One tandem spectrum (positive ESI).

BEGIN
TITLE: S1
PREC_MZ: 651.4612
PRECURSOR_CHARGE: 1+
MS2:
  69.070,87 C5H9+
  81.070,106 C6H9+
  95.086,124 C7H11+
  109.102,69 C8H13+
  121.101,91 C9H13+
  123.117,99 C9H15+
  133.101,72 C10H13+
  155.085,192 C12H11+
  159.117,196 C12H15+
  173.132,94 C13H17+
  183.116,65 C14H15+
  197.132,114
  211.148,505 C16H19+
  221.132,102
  223.148,59 C17H19+
  235.148,94 C18H19+
  243.211,61 C18H27+
  253.195,1000 C19H25+
  254.199,64
  261.220,70
  277.194,145
  281.190,59 C20H25O+
  291.209,70
  299.200,533
  333.256,66
  353.268,65
  513.406,76
  531.413,73
END
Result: Tentative composition C41H63O6+. Estimated probability 0.53. Elutes at 5.9 min.

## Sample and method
MS platform: Q Exactive
Run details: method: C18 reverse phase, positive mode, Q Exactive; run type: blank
Data set: ONR Primary - Stool and Plasma
